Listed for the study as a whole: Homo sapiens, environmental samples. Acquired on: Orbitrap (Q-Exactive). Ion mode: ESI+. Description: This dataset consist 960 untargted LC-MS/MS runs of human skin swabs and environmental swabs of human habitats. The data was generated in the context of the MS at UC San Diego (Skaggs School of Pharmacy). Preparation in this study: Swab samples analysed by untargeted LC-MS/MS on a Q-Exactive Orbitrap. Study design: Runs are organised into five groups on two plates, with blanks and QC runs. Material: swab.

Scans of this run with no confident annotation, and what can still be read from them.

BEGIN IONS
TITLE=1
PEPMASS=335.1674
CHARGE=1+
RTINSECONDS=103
303.1409 100 C12H24NaO7+ (loss of CH4O)
304.1442 17
305.1461 2
335.1670 47 C13H28NaO8+ (precursor)
END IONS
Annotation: Tentative composition C13H28NaO8+. This ion alone may not settle the call. Estimated probability 0.64.

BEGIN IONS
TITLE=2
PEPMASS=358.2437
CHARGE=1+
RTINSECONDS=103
87.0445 100 C4H7O2+
88.0479 4
89.0602 9 C4H9O2+
113.0598 3
131.0702 13 C6H11O3+
133.0859 5
157.0857 4
175.0963 38 C8H15O4+
176.0996 4
219.1223 5
263.1485 18 C12H23O6+ (loss of C3H13NO2)
264.1518 3
307.1744 3
358.2431 7 C15H36NO8+ (precursor)
END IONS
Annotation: Tentative composition C15H36NO8+. A better scan would help confirm this. Estimated probability 0.66.

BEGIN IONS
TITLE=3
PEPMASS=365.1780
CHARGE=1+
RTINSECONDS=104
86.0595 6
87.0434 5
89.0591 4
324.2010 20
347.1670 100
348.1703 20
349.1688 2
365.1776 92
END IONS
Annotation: Mass differences fit H2O to 347.1670. Fragments with one fitting formula: 87.0434 C4H7O2+, 86.0595 C4H8NO+. Formula candidates: C20H29O4S+ (51% of fragment height).

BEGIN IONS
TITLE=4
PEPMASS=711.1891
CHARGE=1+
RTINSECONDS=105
123.0441 35 C7H7O2+
127.0405 100
135.0455 25
139.0389 80 C7H7O3+
163.0387 54 C9H7O3+
247.0641 40
271.0592 35 C15H11O5+
275.0592 27
283.0645 21
287.0595 32
289.0699 34 C15H13O6+
291.0909 46 C8H19O11+
409.0923 37 C22H17O8+
427.1085 20 C15H23O14+
END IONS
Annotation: C35H35O16+; most likely C35H34O16 as [M+H]+. No structure assigned. Likely class: Flavonoids. Estimated probability 0.97.
Possible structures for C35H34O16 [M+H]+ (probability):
  0.16 Oc1cc(O)c2c(c1)OC(c1ccc(O)c(O)c1)C(OC1OCC(O)C(O)C1O)C2c1c(O)cc(O)c2c1OC(c1ccc(O)c(O)c1)C(O)C2 (in silico)
  0.06 Oc1cc(O)c2c(c1)OC(c1ccc(O)c(O)c1)C(O)C2c1c(OC2OCC(O)C(O)C2O)cc(O)c2c1OC(c1ccc(O)c(O)c1)C(O)C2
  0.78 none of these

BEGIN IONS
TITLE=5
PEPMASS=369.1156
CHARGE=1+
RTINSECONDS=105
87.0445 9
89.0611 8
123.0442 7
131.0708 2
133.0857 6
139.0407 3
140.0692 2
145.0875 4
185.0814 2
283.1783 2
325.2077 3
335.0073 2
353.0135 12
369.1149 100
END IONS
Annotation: Fragments with one fitting formula: 131.0708 C6H11O3+, 123.0442 C7H7O2+, 87.0445 C4H7O2+.

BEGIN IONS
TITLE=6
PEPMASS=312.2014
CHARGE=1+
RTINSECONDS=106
83.0502 5 C5H7O+
87.0446 18 C4H7O2+
89.0601 69 C4H9O2+
101.0601 17 C5H9O2+
103.0394 33 C4H7O3+
133.0859 66
177.1146 10 C11H15NO+•
184.0756 5
239.1268 6
239.1486 100 C10H23O6+ (loss of C3H7NO)
240.1562 13
267.1436 33 C11H23O7+ (loss of C2H7N)
268.1526 10
312.2025 43 C13H30NO7+ (precursor)
END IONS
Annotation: C13H30NO7+; most likely C13H26O7 as [M+NH4]+. No structure assigned. Estimated probability 0.74.
Possible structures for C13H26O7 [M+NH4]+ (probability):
  0.06 OCCOCCOCCOCCOCCOCC1CO1
  0.05 O=CCCOCCOCCOCCOCCOCCO (in silico)
  0.89 none of these

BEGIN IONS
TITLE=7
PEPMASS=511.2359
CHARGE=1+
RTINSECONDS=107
140.0680 4
349.1827 83 C14H30NaO8+
350.1862 17
493.1318 2
511.2354 100 C20H40NaO13+ (precursor)
END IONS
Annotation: C20H40NaO13+; most likely C20H40O13 as [M+Na]+. No structure assigned. Likely class: Organooxygen compounds. This ion alone may not settle the call. Estimated probability 0.88.

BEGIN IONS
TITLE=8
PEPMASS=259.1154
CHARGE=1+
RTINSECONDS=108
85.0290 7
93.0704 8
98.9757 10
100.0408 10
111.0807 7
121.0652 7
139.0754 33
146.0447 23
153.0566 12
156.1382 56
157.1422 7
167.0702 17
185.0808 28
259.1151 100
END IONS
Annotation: Fragments with one fitting formula: 121.0652 C8H9O+, 93.0704 C7H9+.
